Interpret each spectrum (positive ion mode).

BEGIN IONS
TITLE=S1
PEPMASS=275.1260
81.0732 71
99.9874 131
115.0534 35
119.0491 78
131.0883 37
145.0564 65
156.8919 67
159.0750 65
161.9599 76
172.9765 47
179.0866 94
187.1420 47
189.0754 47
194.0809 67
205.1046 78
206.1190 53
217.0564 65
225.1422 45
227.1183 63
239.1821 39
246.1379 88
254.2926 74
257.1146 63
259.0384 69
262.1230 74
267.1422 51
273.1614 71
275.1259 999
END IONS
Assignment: The ion is C14H20NaO4+. This ion alone may not settle the call. RT = 6.7 min

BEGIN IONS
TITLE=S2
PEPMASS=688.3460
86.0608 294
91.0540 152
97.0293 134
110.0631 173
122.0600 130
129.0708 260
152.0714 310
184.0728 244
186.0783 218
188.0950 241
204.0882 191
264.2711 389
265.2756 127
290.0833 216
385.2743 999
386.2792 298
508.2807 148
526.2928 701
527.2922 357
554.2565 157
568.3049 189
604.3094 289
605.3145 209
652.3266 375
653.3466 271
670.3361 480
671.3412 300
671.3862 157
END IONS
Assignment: Precursor loses 2 H2O to 652.3266. By mass alone: 152.0714 C8H10NO2+, 129.0708 C10H9+, 97.0293 C5H5O2+, 91.0540 C7H7+, 86.0608 C4H8NO+. No confident formula. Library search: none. RT = 7.9 min

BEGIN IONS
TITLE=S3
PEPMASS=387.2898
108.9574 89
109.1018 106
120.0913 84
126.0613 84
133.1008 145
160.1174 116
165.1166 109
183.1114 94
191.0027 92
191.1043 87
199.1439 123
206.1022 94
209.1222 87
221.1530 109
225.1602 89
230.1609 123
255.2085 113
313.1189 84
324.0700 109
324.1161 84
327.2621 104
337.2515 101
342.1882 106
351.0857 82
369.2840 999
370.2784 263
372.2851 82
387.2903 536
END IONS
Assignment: Peaks explained: 133.1008 C10H13+, 109.1018 C8H13+. Tentative composition C25H39O3+. RT = 7.7 min

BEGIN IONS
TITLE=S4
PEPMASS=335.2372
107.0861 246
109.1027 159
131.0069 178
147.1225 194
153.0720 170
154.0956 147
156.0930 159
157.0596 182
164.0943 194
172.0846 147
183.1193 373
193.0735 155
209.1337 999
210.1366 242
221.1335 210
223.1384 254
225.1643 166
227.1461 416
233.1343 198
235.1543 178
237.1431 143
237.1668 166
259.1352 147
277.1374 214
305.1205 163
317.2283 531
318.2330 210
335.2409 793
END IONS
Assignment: Precursor loses H2O to 317.2283. By mass alone: 107.0861 C8H11+. No confident formula. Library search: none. RT = 6.3 min

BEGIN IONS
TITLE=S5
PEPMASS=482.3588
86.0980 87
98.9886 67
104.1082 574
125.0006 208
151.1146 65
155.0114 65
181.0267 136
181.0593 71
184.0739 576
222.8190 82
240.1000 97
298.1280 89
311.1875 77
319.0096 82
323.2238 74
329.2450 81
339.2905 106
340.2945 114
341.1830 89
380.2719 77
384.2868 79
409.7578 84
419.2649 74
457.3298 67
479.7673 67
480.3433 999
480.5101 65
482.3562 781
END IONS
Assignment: By mass alone: 104.1082 C5H14NO+. No confident formula. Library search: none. RT = 8.7 min

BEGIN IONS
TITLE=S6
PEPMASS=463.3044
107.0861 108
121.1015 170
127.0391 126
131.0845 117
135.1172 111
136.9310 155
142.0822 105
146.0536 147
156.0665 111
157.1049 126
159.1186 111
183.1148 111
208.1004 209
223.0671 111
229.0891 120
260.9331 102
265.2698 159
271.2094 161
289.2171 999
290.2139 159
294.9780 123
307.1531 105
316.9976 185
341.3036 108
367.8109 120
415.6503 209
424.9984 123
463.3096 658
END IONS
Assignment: Main product ions: 289.2171 C19H29O2+, 121.1015 C9H13+. Tentative composition C27H43O6+. RT = 7.4 min

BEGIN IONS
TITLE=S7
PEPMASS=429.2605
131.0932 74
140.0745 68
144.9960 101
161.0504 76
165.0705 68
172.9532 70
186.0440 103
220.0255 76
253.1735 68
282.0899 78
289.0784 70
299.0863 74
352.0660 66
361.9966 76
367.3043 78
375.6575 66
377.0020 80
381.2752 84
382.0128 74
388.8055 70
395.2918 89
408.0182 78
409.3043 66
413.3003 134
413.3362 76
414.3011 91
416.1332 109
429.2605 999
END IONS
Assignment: The ion is C24H38NaO5+. This ion alone may not settle the call. RT = 6.5 min

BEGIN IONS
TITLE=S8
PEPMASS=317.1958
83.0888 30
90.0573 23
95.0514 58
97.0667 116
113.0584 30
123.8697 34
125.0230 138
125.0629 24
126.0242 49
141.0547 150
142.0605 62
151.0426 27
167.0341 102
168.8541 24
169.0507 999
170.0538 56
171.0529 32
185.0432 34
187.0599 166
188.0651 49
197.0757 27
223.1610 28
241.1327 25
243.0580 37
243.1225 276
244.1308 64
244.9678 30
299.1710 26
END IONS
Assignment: Fragment formulas: 187.0599 C8H11O5+, 169.0507 C8H9O4+, 141.0547 C7H9O3+, 125.0230 C6H5O3+. C16H29O6+; most likely C16H28O6 as [M+H]+. No structure assigned. RT = 7.6 min

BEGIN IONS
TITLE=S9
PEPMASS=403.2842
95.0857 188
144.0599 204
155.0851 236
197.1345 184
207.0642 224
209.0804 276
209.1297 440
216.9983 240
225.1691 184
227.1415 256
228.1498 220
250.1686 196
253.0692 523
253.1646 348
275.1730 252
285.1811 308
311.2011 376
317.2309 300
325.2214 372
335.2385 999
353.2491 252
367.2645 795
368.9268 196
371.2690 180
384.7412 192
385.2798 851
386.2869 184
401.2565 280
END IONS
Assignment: Precursor loses 2 H2O to 367.2645. Fragments: 367.2645 C25H35O2+, 335.2385 C24H31O+. The ion is C25H39O4+. Much of the strong signal is not assigned to this ion. RT = 7.2 min

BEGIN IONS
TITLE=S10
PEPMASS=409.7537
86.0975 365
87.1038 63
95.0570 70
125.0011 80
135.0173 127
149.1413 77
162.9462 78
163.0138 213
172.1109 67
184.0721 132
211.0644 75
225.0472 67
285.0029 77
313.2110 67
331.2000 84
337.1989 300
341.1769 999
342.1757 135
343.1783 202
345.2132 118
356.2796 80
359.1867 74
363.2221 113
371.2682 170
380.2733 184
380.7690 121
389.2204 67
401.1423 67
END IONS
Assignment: By mass alone: 86.0975 C5H12N+. No confident formula. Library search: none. RT = 8.7 min

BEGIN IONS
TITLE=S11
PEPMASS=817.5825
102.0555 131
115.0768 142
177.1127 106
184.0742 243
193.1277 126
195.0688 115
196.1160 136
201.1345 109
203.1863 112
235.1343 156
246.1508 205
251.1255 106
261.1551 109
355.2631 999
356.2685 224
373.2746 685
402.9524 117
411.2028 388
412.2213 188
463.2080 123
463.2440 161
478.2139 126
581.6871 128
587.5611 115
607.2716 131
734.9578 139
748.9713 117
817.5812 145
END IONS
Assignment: Fragments: 373.2746 C24H37O3+, 355.2631 C24H35O2+. Tentative composition C48H81O10+. RT = 6.8 min

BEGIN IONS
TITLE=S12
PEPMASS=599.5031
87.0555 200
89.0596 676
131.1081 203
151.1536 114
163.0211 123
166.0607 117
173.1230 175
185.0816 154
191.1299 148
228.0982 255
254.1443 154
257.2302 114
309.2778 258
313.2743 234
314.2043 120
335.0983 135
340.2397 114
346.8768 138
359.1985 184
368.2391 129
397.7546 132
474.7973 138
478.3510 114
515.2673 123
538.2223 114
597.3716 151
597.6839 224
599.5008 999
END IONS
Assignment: By mass alone: 89.0596 C4H9O2+, 87.0555 C3H7N2O+. No confident formula. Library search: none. RT = 9.5 min

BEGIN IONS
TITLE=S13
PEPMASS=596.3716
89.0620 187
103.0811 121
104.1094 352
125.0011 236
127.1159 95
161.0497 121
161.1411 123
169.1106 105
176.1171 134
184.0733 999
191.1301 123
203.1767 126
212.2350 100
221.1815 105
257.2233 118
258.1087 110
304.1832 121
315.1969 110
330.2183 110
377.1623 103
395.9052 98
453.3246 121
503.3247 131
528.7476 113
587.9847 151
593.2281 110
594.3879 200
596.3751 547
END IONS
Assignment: Tentatively the lipid LPC 24:6 (C32H54NO7P, [M+H]+). RT = 8.7 min

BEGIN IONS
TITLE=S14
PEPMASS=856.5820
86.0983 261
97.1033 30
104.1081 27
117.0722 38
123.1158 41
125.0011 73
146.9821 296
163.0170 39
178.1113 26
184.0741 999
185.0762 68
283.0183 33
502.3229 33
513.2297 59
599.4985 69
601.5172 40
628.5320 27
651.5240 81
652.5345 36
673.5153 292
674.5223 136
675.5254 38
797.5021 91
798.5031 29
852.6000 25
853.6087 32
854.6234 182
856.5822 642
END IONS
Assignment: Tentative composition C48H84NNaO8P+. This ion alone may not settle the call. RT = 10.8 min

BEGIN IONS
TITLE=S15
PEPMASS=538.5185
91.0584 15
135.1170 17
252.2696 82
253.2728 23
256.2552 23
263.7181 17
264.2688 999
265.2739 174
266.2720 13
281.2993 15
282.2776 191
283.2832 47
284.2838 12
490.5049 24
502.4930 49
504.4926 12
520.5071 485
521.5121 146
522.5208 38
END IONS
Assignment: Tentative composition C34H68NO3+. The call may need more than this one scan. RT = 12.9 min

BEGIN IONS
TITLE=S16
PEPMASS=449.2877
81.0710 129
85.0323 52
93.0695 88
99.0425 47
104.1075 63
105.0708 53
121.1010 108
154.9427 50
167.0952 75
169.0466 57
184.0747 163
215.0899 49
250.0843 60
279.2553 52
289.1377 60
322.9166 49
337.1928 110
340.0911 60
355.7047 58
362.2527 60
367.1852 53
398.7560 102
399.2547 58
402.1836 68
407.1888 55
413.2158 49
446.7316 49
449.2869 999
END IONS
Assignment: By mass alone: 121.1010 C9H13+, 105.0708 C8H9+, 104.1075 C5H14NO+, 81.0710 C6H9+. No confident formula. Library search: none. RT = 8.7 min

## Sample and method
Organism or sample type: Mus musculus
Acquired on: maXis 4G
Preparation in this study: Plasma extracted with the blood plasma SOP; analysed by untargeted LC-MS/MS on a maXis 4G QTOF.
Group: specific-pathogen-free mouse
Data set: Nobel twin study blood plasma
Repository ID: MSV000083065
